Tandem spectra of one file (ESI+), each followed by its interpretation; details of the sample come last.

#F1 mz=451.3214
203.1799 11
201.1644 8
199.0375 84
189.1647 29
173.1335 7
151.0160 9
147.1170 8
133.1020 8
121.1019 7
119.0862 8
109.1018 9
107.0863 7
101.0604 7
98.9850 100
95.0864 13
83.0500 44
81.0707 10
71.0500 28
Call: Fragments with one fitting formula: 147.1170 C11H15+, 119.0862 C9H11+, 109.1018 C8H13+, 101.0604 C5H9O2+. RT 476 s.

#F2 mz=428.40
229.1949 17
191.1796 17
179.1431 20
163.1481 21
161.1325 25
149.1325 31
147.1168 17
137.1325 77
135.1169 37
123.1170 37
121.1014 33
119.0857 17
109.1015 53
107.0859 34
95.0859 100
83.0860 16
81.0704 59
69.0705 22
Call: Fragments with one fitting formula: 163.1481 C12H19+, 161.1325 C12H17+, 149.1325 C11H17+, 147.1168 C11H15+, 137.1325 C10H17+, 123.1170 C9H15+, 119.0857 C9H11+, 109.1015 C8H13+, 107.0859 C8H11+, 95.0859 C7H11+, 83.0860 C6H11+, 81.0704 C6H9+, 69.0705 C5H9+. RT 474 s.

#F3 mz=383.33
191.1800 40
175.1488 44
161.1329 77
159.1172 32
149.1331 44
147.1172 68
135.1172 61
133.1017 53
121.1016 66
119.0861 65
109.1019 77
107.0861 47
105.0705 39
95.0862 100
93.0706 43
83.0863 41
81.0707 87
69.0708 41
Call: Fragments with one fitting formula: 161.1329 C12H17+, 159.1172 C12H15+, 149.1331 C11H17+, 147.1172 C11H15+, 119.0861 C9H11+, 109.1019 C8H13+, 107.0861 C8H11+, 105.0705 C8H9+. RT 476 s.

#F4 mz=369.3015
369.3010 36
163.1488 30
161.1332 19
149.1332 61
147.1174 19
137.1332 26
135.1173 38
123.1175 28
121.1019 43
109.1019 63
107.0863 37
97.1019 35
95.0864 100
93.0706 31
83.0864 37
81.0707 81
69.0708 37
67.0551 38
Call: Fragments with one fitting formula: 163.1488 C12H19+, 161.1332 C12H17+, 149.1332 C11H17+, 147.1174 C11H15+, 137.1332 C10H17+, 123.1175 C9H15+. RT 476 s.

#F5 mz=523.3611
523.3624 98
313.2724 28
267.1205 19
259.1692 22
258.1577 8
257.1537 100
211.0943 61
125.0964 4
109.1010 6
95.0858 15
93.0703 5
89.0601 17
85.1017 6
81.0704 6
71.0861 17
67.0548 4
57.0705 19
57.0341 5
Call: Fragments with one fitting formula: 109.1010 C8H13+, 95.0858 C7H11+, 89.0601 C4H9O2+, 85.1017 C6H13+, 81.0704 C6H9+, 71.0861 C5H11+, 57.0705 C4H9+. RT 471 s.

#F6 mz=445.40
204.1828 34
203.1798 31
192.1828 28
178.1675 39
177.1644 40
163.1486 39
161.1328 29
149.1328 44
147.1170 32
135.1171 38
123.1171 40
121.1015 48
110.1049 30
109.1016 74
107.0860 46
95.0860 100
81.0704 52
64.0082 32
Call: Fragments with one fitting formula: 163.1486 C12H19+, 161.1328 C12H17+, 149.1328 C11H17+, 147.1170 C11H15+, 123.1171 C9H15+, 109.1016 C8H13+, 107.0860 C8H11+, 95.0860 C7H11+, 81.0704 C6H9+. RT 471 s.

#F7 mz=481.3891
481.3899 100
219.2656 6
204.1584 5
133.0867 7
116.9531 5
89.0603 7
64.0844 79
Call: Fragments with one fitting formula: 89.0603 C4H9O2+. RT 470 s.

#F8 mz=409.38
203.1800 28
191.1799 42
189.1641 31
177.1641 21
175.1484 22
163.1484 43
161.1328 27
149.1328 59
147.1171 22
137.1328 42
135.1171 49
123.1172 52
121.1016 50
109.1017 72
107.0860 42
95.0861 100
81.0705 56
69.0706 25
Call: Fragments with one fitting formula: 163.1484 C12H19+, 161.1328 C12H17+, 149.1328 C11H17+, 147.1171 C11H15+, 137.1328 C10H17+, 123.1172 C9H15+, 109.1017 C8H13+, 107.0860 C8H11+, 95.0861 C7H11+, 81.0705 C6H9+. RT 473 s.

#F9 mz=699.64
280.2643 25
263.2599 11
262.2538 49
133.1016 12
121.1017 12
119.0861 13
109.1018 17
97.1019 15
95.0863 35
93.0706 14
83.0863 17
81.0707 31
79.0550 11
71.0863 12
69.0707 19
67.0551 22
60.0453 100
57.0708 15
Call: Fragments with one fitting formula: 119.0861 C9H11+, 109.1018 C8H13+. RT 476 s.

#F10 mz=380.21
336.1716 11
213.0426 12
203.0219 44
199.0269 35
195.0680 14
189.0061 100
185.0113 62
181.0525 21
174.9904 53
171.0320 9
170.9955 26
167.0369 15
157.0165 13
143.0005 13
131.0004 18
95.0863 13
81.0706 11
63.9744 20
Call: Reads as metal adduct ion. RT 472 s.

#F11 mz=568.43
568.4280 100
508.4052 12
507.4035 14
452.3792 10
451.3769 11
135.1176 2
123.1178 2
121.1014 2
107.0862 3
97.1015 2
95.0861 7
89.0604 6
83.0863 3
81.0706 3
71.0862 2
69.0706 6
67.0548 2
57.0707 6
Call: Fragments with one fitting formula: 107.0862 C8H11+, 97.1015 C7H13+, 95.0861 C7H11+, 89.0604 C4H9O2+, 81.0706 C6H9+, 71.0862 C5H11+, 67.0548 C5H7+. RT 472 s.

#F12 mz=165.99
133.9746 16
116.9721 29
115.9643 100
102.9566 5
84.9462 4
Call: Reads as inorganic or metal-containing ion. RT 478 s.

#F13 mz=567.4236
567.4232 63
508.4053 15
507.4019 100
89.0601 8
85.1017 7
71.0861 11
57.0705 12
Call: Fragments with one fitting formula: 89.0601 C4H9O2+, 85.1017 C6H13+, 71.0861 C5H11+, 57.0705 C4H9+. RT 466 s.

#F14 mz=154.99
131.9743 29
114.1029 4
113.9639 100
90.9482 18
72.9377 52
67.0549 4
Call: Reads as inorganic or metal-containing ion. RT 479 s.

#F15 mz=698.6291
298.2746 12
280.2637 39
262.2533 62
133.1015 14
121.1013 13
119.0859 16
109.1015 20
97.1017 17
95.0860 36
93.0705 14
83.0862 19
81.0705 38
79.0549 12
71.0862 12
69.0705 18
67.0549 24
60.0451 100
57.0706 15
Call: Fragments with one fitting formula: 119.0859 C9H11+, 109.1015 C8H13+, 97.1017 C7H13+, 95.0860 C7H11+, 93.0705 C7H9+, 83.0862 C6H11+, 81.0705 C6H9+, 79.0549 C6H7+, 71.0862 C5H11+, 69.0705 C5H9+. RT 469 s.

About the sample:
Sample origin: Euphorbiaceae
Acquired on: Q-Exactive Plus
Preparation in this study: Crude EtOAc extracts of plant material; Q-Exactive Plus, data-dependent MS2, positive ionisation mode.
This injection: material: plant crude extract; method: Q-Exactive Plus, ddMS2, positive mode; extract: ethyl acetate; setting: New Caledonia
Title: New Caledonian Euphorbiaceae part1
